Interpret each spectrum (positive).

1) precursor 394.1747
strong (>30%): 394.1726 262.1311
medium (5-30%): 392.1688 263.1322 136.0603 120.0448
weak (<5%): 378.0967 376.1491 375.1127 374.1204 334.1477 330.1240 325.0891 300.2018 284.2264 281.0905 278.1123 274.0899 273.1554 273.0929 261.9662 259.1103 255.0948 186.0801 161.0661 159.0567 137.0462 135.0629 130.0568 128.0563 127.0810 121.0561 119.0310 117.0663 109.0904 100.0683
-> Neutral losses: C5H8O4 to 262.1311. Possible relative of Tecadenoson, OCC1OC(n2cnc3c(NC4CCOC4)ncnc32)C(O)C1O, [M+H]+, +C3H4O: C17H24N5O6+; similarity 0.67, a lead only. It comes off at 8.7 min.

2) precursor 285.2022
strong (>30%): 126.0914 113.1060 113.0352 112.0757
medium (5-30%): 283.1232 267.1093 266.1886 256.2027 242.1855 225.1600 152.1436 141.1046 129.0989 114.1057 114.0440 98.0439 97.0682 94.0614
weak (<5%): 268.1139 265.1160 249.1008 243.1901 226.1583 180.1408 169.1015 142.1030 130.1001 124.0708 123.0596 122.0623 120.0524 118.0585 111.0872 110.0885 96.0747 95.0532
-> Fragments with one fitting formula: 152.1436 C10H18N+, 113.1060 C6H13N2+. It comes off at 7.1 min.

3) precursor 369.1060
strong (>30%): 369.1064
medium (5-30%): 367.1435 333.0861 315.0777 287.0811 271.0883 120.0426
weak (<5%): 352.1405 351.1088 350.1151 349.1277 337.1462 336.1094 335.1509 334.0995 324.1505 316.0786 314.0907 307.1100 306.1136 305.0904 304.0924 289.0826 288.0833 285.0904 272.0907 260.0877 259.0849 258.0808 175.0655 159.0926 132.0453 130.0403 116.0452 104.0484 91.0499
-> Neutral losses: CH2O2 + H2O to 305.0904. Candidate ion formulas, none certain: C12H22N2O9P+, score 0.10. It comes off at 8.3 min.

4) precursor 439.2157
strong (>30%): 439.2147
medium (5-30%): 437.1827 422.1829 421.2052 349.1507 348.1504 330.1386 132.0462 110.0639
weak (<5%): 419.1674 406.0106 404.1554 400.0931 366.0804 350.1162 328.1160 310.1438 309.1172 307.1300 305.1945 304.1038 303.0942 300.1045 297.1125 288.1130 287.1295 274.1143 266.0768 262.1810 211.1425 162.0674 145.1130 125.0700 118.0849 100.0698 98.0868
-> Neutral losses: H2O to 421.2052, C3H9NO2 to 348.1504. Fragments with one fitting formula: 118.0849 C5H12NO2+. It comes off at 7.5 min.

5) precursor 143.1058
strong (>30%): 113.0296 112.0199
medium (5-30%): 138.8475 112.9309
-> Ion formula probably C8H15O2+. Some main peaks are unassigned, so the spectrum may be mixed. It comes off at 8.8 min.

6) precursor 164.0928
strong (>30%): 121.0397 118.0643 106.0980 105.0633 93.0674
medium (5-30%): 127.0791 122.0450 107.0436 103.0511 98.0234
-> Neutral losses: C3H6 to 122.0450. Fragments with one fitting formula: 106.0980 C3H12N3O+. It comes off at 6.5 min.

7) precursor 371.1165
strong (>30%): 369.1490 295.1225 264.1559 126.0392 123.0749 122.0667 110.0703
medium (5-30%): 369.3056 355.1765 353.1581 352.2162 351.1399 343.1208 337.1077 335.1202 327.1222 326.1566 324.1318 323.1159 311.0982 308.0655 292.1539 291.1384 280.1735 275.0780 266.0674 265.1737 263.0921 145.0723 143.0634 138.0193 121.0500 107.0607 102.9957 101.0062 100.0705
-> Neutral losses: CO to 343.1208, CO2 to 327.1222. It comes off at 8.0 min.

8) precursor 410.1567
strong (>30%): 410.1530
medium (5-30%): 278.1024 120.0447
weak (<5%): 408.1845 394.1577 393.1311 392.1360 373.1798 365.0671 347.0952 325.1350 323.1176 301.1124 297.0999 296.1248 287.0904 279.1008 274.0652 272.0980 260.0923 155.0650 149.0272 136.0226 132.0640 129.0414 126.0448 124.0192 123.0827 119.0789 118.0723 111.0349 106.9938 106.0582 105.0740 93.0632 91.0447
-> Neutral losses: NH3 to 393.1311. Fragments with one fitting formula: 132.0640 C5H10NO3+. It comes off at 8.8 min.

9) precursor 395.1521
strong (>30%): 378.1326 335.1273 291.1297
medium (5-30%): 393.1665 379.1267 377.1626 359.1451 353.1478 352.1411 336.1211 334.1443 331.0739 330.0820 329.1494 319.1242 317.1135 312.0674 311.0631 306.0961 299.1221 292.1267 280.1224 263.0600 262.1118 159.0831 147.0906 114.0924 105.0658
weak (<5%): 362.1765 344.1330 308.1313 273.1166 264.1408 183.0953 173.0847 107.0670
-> Neutral losses: HNCO to 352.1411, C2H4O2 to 335.1273. Fragments with one fitting formula: 114.0924 C6H12NO+. It comes off at 7.8 min.

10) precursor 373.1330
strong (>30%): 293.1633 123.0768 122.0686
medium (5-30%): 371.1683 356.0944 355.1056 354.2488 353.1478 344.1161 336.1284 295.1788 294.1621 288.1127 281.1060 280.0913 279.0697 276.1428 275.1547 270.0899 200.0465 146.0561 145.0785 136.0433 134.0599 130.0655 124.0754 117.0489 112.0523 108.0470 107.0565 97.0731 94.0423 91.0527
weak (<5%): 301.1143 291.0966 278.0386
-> Neutral losses: HPO3 to 293.1633, H3PO4 to 275.1547. It comes off at 7.0 min.

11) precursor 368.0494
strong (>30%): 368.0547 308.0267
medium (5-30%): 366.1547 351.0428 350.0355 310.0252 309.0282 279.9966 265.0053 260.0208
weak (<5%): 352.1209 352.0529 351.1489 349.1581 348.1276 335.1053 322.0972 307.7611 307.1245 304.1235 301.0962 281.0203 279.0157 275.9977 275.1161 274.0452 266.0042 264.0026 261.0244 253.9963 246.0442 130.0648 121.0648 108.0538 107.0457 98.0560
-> Neutral losses: H2O to 350.0355, C2H4O2 to 308.0267. It comes off at 7.5 min.

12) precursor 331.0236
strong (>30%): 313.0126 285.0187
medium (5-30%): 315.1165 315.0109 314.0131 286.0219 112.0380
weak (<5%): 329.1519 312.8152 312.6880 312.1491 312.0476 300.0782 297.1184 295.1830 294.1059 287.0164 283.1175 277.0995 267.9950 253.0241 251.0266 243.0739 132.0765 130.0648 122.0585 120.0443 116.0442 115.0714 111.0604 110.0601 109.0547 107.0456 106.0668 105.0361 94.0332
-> Neutral losses: H2O to 313.0126, CH2O2 to 285.0187. It comes off at 7.8 min.

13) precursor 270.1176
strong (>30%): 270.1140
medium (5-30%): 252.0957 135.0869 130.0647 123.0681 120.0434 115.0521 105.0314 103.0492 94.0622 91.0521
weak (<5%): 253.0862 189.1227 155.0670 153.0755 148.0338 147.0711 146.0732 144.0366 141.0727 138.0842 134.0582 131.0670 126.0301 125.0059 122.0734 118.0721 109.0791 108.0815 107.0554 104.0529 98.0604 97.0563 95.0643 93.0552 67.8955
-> Neutral losses: C5H7NO3 to 141.0727. Fragments with one fitting formula: 108.0815 C7H10N+. It comes off at 7.7 min.

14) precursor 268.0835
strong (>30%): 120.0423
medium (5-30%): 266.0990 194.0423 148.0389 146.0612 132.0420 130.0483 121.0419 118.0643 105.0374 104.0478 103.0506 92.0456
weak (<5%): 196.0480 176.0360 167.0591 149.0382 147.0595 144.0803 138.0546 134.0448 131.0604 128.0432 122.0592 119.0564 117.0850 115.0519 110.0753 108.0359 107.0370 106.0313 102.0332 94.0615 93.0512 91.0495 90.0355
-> No confident match or formula. It comes off at 8.7 min.

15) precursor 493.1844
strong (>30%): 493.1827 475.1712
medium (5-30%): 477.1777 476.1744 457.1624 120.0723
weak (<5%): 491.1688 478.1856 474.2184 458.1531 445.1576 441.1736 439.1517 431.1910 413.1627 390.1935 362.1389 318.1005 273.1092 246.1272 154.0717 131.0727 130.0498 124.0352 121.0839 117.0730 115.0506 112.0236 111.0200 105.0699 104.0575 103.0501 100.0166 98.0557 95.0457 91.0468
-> Neutral losses: H2O to 475.1712, 2 H2O to 457.1624. It comes off at 8.5 min.

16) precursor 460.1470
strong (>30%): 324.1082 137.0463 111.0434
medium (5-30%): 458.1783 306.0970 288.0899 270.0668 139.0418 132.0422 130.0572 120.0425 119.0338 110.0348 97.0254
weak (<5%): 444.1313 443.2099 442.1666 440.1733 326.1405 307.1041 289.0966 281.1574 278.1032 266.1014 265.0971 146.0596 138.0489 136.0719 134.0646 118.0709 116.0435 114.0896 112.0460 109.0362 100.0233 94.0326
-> No confident match or formula. It comes off at 7.9 min.

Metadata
Organism: Streptomyces
Acquired on: micrOTOF-Q II
Material: bacterial culture extract
Setting: deep sea
Method: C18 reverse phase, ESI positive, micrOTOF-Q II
Extract: ethyl acetate
Medium: A1 liquid medium
Insecticidal activity class: C
Data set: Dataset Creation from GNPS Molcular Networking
Keywords: Marine, Bacteria
